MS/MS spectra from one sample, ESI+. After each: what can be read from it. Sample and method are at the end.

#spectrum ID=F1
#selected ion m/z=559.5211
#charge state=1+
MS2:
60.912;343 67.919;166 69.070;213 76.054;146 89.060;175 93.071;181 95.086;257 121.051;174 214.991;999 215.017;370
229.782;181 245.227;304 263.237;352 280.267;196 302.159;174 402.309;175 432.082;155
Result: Composition C36H67N2O2+; not identified further. A better scan would help confirm this. Some main peaks are unassigned, so the spectrum may be mixed. Retention time: 233 s.

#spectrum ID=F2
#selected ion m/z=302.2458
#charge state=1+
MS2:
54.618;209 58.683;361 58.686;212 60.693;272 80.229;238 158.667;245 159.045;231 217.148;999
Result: Composition C18H33NNaO+; not identified further. Another ion of the same compound would help confirm this. Retention time: 237 s.

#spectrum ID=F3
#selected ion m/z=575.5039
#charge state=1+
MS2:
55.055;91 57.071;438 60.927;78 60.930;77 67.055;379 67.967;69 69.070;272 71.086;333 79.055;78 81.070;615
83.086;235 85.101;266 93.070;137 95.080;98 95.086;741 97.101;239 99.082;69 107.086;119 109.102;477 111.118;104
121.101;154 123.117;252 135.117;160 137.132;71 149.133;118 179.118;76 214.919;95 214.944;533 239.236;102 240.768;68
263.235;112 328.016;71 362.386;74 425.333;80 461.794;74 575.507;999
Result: C37H67O4+; most likely C37H68O5 as [M+H-H2O]+. No structure assigned. Confidence 0.73. Retention time: 238 s.
Fragment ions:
575.507 C37H67O4+ (precursor)
149.133 C11H17+
137.132 C10H17+
135.117 C10H15+
123.117 C9H15+
121.101 C9H13+
111.118 C8H15+
109.102 C8H13+
107.086 C8H11+
99.082 C6H11O+
97.101 C7H13+
95.086 C7H11+
93.070 C7H9+
85.101 C6H13+
83.086 C6H11+
81.070 C6H9+
79.055 C6H7+
71.086 C5H11+
69.070 C5H9+
67.055 C5H7+
57.071 C4H9+
55.055 C4H7+

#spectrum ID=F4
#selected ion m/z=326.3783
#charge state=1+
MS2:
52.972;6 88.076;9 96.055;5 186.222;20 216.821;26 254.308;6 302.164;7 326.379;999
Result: Ion formula probably C22H48N+. Retention time: 239 s.

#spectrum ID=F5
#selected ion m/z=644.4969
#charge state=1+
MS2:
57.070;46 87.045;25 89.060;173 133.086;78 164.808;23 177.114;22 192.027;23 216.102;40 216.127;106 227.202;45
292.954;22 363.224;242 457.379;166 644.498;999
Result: Ion formula probably C32H70NO11+. The call may need more than this one scan. Retention time: 240 s.

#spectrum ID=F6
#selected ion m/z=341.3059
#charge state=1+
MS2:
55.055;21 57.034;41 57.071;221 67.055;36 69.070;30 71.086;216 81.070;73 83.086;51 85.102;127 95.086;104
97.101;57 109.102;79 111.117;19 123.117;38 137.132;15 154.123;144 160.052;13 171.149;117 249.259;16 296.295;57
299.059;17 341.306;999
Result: Probably MG 18:0, C21H42O4, as [M+H-H2O]+. Confidence 0.89. Retention time: 242 s.
Fragment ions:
341.306 C21H41O3+ (precursor)
249.259 C18H33+ loss of C3H8O3
137.132 C10H17+
123.117 C9H15+
111.117 C8H15+
109.102 C8H13+
97.101 C7H13+
95.086 C7H11+
85.102 C6H13+
83.086 C6H11+
81.070 C6H9+
71.086 C5H11+
69.070 C5H9+
67.055 C5H7+
57.071 C4H9+
57.034 C3H5O+
55.055 C4H7+

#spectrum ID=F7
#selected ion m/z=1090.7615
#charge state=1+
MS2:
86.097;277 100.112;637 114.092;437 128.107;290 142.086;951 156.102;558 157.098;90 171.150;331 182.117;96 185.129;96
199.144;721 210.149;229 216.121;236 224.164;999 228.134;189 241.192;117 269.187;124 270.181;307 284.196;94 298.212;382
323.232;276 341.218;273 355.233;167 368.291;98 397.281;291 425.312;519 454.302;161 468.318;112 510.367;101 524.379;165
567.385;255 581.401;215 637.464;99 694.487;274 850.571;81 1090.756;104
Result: C55H100N11O11+; most likely C55H99N11O11 as [M+H]+. No structure assigned. Confidence 0.78. Retention time: 251 s.
Ranked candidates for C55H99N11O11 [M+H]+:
CCC1NC(=O)CN(C)C(=O)C(C(C)C)N(C)C(=O)C(CC(C)C)N(C)C(=O)C(CC(C)C)N(C)C(=O)C(C)NC(=O)C(C)NC(=O)C(CC(C)C)N(C)C(=O)C(C(C)C)NC(=O)C(CC(C)C)N(C)C(=O)CN(C)C1=O: 0.17
something else: 0.83
Fragment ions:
1090.756 C55H100N11O11+ (precursor)
850.571 C43H76N7O10+
323.232 C14H27N8O+
298.212 C11H24N9O+
270.181 C13H24N3O3+
269.187 C14H25N2O3+
241.192 C13H25N2O2+
228.134 C8H16N6O2+•
210.149 C12H20NO2+
199.144 C10H19N2O2+
185.129 C9H17N2O2+
171.150 C9H19N2O+
157.098 C7H13N2O2+
156.102 C8H14NO2+
142.086 C7H12NO2+
128.107 C7H14NO+
114.092 C6H12NO+
100.112 C6H14N+
86.097 C5H12N+

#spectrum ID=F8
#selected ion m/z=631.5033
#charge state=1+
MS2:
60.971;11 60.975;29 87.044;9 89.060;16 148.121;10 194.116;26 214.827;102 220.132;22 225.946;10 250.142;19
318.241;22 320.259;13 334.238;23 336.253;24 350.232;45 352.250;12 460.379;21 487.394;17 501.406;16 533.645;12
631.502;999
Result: Ion formula probably C36H68N2NaO5+. A better scan would help confirm this. Confidence 0.69. Retention time: 256 s.
Fragment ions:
631.502 C36H68N2NaO5+ (precursor)
501.406 C29H54N2NaO3+ loss of C7H14O2
352.250 C20H34NO4+
350.232 C18H33NNaO4+
336.253 C18H35NNaO3+
320.259 C20H34NO2+
318.241 C18H33NNaO2+
250.142 C12H21NNaO3+
220.132 C11H19NNaO2+
194.116 C9H17NNaO2+
87.044 C4H7O2+

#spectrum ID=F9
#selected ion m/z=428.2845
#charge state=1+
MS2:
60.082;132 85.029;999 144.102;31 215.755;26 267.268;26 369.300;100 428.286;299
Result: By mass alone: 85.029 C4H5O2+, 60.082 C3H10N+. Often a marker: 85.029 (the acylcarnitine marker); isomers are possible. Ranked ion formulas (unconfirmed): C19H42NO9+, score 0.17; C23H42NO4S+, score 0.15. The spectrum may be mixed. Retention time: 264 s.

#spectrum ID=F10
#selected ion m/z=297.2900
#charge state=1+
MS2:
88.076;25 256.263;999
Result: Ion formula probably C18H37N2O+. Retention time: 267 s.

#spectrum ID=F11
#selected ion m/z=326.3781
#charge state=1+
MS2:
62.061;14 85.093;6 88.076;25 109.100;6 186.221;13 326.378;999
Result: Ion formula probably C22H48N+. Retention time: 267 s.

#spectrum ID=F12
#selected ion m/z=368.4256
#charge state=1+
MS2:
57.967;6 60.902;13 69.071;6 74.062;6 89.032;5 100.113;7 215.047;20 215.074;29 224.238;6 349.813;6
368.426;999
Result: Ion formula probably C25H54N+. Retention time: 269 s.

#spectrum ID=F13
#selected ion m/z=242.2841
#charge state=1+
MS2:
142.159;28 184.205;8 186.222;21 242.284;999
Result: Likely Tetrabutylammonium, CCCC[N+](CCCC)(CCCC)CCCC or a close isomer (C16H36N, [M]+). Likely class: Organonitrogen compounds. Confidence 0.88. Retention time: 272 s.
Ranked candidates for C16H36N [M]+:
Tetrabutylammonium, CCCC[N+](CCCC)(CCCC)CCCC: 0.48
something else: 0.52
Fragment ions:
242.284 C16H36N+ (precursor)
186.222 C12H28N+ loss of C4H8
142.159 C9H20N+ loss of C7H16

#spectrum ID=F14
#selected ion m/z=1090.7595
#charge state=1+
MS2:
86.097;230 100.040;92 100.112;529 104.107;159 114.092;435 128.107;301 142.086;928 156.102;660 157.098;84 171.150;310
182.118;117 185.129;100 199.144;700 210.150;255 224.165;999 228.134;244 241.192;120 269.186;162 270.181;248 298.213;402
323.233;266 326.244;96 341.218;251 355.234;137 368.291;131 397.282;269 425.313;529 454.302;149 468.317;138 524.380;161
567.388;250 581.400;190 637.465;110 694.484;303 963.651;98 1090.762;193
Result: C55H100N11O11+; most likely C55H99N11O11 as [M+H]+. No structure assigned. Confidence 0.78. Retention time: 275 s.
Ranked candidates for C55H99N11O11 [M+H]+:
CCC1NC(=O)CN(C)C(=O)C(C(C)C)N(C)C(=O)C(CC(C)C)N(C)C(=O)C(CC(C)C)N(C)C(=O)C(C)NC(=O)C(C)NC(=O)C(CC(C)C)N(C)C(=O)C(C(C)C)NC(=O)C(CC(C)C)N(C)C(=O)CN(C)C1=O: 0.17
something else: 0.83
Fragment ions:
1090.762 C55H100N11O11+ (precursor)
963.651 C49H87N8O11+ loss of C6H13N3
326.244 C17H32N3O3+
298.213 C15H28N3O3+
270.181 C11H22N6O2+•
241.192 C13H25N2O2+
228.134 C10H18N3O3+
224.165 C13H22NO2+
210.150 C12H20NO2+
199.144 C10H19N2O2+
185.129 C9H17N2O2+
182.118 C10H16NO2+
171.150 C9H19N2O+
157.098 C7H13N2O2+
156.102 C8H14NO2+
142.086 C7H12NO2+
128.107 C7H14NO+
114.092 C6H12NO+
104.107 C5H14NO+
100.112 C6H14N+
100.040 C4H6NO2+
86.097 C5H12N+

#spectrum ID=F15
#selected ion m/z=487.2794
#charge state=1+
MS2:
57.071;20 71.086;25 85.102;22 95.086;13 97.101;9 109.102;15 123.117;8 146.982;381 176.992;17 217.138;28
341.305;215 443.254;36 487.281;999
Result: C23H45NaO7P+; most likely C23H45O7P as [M+Na]+. No structure assigned. Likely class: Glycerophospholipids. Confidence 0.89. Retention time: 275 s.
Ranked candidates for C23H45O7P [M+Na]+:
CCCCCCCCCCCCCCCCCC(=O)OCC(O)COP1(=O)OCCO1 (in silico): 0.19
something else: 0.81
Fragment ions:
487.281 C23H45NaO7P+ (precursor)
443.254 C21H41NaO6P+ loss of C2H4O
341.305 C21H41O3+ loss of C2H4NaO4P
176.992 C3H7NaO5P+
146.982 C2H5NaO4P+
109.102 C8H13+
85.102 C6H13+
71.086 C5H11+
57.071 C4H9+

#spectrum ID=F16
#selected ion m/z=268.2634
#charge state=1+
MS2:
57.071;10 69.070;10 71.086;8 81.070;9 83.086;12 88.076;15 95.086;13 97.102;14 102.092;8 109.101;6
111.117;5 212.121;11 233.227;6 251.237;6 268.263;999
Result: Composition C17H34NO+; not identified further. A better scan would help confirm this. Confidence 0.95. Retention time: 276 s.
Fragment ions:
268.263 C17H34NO+ (precursor)
251.237 C17H31O+ loss of NH3
233.227 C17H29+ loss of H2O + NH3
111.117 C8H15+ loss of C9H19NO
109.101 C8H13+ loss of C9H21NO
102.092 C5H12NO+ loss of C12H22
97.102 C7H13+ loss of C10H21NO
95.086 C7H11+ loss of C10H23NO
88.076 C4H10NO+ loss of C13H24
83.086 C6H11+ loss of C11H23NO
81.070 C6H9+ loss of C11H25NO
71.086 C5H11+ loss of C12H23NO
69.070 C5H9+ loss of C12H25NO
57.071 C4H9+

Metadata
Source: Mus musculus
Acquired on: Thermo Q Exactive HF-X Orbitrap
Preparation in this study: Flash-frozen liver crushed, extracted with water/methanol/MTBE with EquiSplash internal standard, reconstituted in IPA; RP C18 BEH LC, positive/negative switching, top 5 DDA on Q Exactive.
Study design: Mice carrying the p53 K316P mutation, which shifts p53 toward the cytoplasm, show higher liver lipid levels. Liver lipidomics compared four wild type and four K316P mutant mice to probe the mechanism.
Run details: material: liver; genotype: p53 K316P mutant; method: reversed phase C18 lipidomics, positive/negative switching; extract: water/methanol/MTBE liquid-liquid partition; strain: C57BL/6J
Study: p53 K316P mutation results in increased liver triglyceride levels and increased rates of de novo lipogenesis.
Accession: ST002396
